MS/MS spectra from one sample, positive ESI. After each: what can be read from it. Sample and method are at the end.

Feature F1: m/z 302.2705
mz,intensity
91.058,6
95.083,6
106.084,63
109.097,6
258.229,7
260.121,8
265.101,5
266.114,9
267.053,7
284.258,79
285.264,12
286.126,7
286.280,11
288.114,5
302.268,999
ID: Ion formula probably C17H36NO3+. tR 10.5 min.
Peaks:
  106.084 = C4H12NO2+ (loss of C13H24O)
  284.258 = C17H34NO2+ (loss of H2O)
  302.268 = C17H36NO3+ precursor

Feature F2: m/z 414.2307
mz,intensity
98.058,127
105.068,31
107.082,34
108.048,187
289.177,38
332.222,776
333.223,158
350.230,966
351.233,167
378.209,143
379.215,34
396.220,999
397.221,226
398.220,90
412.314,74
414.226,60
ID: Losses from the precursor: H2O to 396.220, 2 H2O to 378.209. Formula: undetermined. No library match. tR 10.6 min.

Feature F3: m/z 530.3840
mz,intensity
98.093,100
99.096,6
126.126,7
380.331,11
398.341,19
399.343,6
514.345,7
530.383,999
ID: Ion formula probably C32H52NO5+. tR 11.8 min.

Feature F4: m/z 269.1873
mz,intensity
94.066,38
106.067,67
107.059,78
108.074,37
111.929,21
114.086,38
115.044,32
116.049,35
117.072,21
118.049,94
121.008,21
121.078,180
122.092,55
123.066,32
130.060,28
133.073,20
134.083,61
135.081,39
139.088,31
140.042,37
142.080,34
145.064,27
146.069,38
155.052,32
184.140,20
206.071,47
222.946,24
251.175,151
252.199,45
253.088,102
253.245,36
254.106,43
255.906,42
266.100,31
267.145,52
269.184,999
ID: Losses from the precursor: H2O to 251.175. Fragments with one fitting formula: 139.088 C7H11N2O+, 94.066 C6H8N+. Formula: undetermined. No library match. tR 11.0 min.

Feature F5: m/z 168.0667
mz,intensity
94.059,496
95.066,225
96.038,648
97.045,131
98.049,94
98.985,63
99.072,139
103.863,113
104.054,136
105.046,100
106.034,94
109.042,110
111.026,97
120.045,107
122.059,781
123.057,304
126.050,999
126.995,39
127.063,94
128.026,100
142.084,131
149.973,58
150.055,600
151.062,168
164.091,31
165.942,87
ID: Ion formula probably C8H10NO3+. Much of the strong signal is not assigned to this ion. tR 12.0 min.

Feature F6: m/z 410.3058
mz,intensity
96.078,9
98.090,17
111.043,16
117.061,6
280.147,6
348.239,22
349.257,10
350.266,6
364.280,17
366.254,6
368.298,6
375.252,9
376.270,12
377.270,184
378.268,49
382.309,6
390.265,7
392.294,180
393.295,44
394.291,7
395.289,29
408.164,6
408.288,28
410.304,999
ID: Likely formula C27H39NO2 ([M+H]+, ion C27H40NO2+). tR 10.7 min.
Possible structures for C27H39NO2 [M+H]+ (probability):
  Veratramine, Cc1c(C(C)C2NCC(C)CC2O)ccc2c1CC1C2CC=C2CC(O)CCC21C: 0.22
  something else: 0.78
Peaks:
  111.043 = C6H7O2+
  392.294 = C27H38NO+ (loss of H2O)
  410.304 = C27H40NO2+ precursor

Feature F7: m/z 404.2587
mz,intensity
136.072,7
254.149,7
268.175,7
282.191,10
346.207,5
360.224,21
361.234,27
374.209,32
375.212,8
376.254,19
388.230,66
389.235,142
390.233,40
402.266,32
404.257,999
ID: Ion formula probably C27H34NO2+. This ion alone may not settle the call. tR 11.5 min.
Peaks:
  374.209 = C25H28NO2+ (loss of C2H6)
  388.230 = C26H30NO2+ (loss of CH4)
  404.257 = C27H34NO2+ precursor

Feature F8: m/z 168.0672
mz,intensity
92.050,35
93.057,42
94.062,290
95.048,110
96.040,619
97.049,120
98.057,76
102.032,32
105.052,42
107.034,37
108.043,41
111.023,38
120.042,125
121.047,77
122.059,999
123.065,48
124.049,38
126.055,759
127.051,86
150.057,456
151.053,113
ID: Ion formula probably C8H10NO3+. tR 12.1 min.
Peaks:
  95.048 = C6H7O+ (loss of C2H3NO2)
  108.043 = C6H6NO+ (loss of C2H4O2)
  120.042 = C7H6NO+ (loss of CH4O2)
  122.059 = C7H8NO+ (loss of CH2O2)
  126.055 = C6H8NO2+ (loss of C2H2O)

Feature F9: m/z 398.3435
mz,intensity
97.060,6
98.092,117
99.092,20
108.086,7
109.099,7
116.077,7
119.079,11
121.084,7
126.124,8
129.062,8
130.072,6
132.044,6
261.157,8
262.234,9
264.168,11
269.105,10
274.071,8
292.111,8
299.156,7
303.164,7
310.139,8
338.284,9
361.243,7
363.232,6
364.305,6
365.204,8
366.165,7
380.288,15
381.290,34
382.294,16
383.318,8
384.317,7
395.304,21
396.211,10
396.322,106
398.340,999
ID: Fragments with one fitting formula: 121.084 C5H13O3+, 99.092 C5H11N2+. Formula: undetermined. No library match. tR 12.3 min.

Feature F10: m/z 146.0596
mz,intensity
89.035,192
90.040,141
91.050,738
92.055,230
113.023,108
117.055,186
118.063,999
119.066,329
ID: Composition C9H8NO+; not identified further. Much of the strong signal is not assigned to this ion. tR 9.9 min.

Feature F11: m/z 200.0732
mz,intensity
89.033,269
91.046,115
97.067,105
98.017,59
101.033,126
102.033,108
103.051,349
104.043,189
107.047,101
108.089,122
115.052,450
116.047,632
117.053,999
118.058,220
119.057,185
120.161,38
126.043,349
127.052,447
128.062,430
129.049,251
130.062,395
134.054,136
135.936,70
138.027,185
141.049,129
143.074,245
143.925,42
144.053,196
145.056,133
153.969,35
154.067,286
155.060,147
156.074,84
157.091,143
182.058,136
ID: Losses from the precursor: CH2O2 to 154.067. Formula: undetermined. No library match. tR 12.0 min.

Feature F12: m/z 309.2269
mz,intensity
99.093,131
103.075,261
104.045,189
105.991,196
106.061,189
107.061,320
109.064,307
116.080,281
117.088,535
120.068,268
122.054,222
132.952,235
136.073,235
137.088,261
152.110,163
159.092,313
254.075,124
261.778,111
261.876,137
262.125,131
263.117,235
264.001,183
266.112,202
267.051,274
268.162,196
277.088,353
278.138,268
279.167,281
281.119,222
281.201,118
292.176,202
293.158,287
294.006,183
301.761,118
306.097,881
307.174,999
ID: Fragments with one fitting formula: 116.080 C4H10N3O+, 99.093 C5H11N2+. Formula: undetermined. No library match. tR 10.9 min.

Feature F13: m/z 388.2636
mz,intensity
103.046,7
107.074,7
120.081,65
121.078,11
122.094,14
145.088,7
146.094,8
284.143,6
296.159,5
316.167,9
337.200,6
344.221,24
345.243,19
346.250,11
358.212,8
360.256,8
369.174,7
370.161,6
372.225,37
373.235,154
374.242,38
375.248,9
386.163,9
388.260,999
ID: Formula candidates: C19H38N3O3S+ 0.09. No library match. tR 10.9 min.

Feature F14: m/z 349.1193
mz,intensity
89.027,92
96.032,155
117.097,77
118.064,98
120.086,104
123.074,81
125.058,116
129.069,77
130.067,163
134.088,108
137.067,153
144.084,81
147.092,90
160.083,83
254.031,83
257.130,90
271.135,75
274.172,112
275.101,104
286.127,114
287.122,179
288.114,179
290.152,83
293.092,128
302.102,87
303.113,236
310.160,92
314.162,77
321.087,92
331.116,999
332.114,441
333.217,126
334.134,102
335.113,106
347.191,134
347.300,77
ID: Ion formula probably C21H15F2N2O+. A better scan would help confirm this. Much of the strong signal is not assigned to this ion. tR 12.6 min.

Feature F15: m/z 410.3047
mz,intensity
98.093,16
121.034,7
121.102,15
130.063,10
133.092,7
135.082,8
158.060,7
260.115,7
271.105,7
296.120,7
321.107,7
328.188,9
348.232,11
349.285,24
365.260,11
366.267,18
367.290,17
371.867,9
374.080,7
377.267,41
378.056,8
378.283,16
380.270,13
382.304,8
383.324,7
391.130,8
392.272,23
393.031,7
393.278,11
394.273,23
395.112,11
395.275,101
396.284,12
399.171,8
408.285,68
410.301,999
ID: Fragments with one fitting formula: 121.102 C9H13+. Formula candidates: C22H40N3O4+ 0.17. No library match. tR 10.0 min.

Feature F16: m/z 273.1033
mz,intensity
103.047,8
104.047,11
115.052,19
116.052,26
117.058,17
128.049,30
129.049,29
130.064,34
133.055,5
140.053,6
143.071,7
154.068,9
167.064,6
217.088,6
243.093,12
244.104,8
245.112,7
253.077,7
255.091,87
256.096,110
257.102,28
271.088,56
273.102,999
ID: Losses from the precursor: H2O to 255.091, CH2O to 243.093. Formula: undetermined. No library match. tR 11.2 min.

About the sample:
Organism: Bacteria (unidentified marine isolate)
Acquired on: micrOTOF-Q II
Sample metadata: material: bacterial culture extract; medium: A1 liquid medium; insecticidal activity class: C; method: C18 reverse phase, ESI positive, micrOTOF-Q II; extract: ethyl acetate
Project: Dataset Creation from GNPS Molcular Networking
Tags: Marine, Bacteria
